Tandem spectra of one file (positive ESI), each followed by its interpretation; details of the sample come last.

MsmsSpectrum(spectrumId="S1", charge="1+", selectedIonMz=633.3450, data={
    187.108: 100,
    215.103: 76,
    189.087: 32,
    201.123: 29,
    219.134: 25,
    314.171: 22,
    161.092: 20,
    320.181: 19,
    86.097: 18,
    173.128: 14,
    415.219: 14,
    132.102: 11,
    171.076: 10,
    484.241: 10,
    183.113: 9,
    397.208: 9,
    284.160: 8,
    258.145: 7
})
Best ion formula, uncertain: C27H49N6O11+. Confidence 0.58. Retention time: 4.3 min.
Fragment ions: 86.097 C5H12N+ | 132.102 C6H14NO2+ | 161.092 C6H13N2O3+ | 171.076 C7H11N2O3+ | 173.128 C8H17N2O2+ | 183.113 C9H15N2O2+ | 187.108 C8H15N2O3+ | 189.087 C7H13N2O4+ | 201.123 C9H17N2O3+ | 215.103 C9H15N2O4+ | 219.134 C9H19N2O4+ | 258.145 C11H20N3O4+ | 284.160 C13H22N3O4+ | 314.171 C14H24N3O5+ | 320.181 C13H26N3O6+ | 484.241 C21H34N5O8+
Chance of each structure for C27H48N6O11 [M+H]+: CC(C)CC(N)C(=O)NC(CO)C(=O)NC(CC(C)C)C(=O)NC(CC(=O)O)C(=O)NC(C(=O)NC(CO)C(=O)O)C(C)C: 0.14 | none of these: 0.86

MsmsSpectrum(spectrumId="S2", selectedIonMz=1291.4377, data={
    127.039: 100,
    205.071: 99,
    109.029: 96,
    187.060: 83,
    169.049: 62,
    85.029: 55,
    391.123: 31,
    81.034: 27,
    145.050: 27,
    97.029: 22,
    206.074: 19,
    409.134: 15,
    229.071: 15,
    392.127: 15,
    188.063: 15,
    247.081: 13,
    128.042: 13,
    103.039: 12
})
Low-mass fragments fit 169.049 C8H9O4+, 145.050 C6H9O4+, 127.039 C6H7O3+, 109.029 C6H5O2+, 103.039 C4H7O3+, 97.029 C5H5O2+, 85.029 C4H5O2+. Retention time: 4.4 min.

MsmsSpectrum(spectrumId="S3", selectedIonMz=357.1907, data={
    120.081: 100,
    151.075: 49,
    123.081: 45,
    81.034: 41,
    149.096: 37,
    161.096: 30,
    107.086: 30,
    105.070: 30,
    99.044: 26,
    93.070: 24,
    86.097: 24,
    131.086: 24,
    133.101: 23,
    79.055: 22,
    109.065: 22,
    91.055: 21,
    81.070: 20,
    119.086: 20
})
Low-mass fragments fit 161.096 C11H13O+, 149.096 C10H13O+, 131.086 C10H11+, 120.081 C8H10N+, 119.086 C9H11+, 109.065 C7H9O+, 107.086 C8H11+, 105.070 C8H9+, 99.044 C5H7O2+, 93.070 C7H9+, 91.055 C7H7+, 86.097 C5H12N+. Commonly read as 120.081 (phenylalanine immonium), 91.055 (benzyl or tropylium), 86.097 (leucine or isoleucine immonium), though other structures fit. Retention time: 4.7 min.

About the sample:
Source given for the study: environmental samples
Acquired on: Q Exactive
This injection: extract: PPL solid-phase extraction; material: seawater dissolved organic matter
Study: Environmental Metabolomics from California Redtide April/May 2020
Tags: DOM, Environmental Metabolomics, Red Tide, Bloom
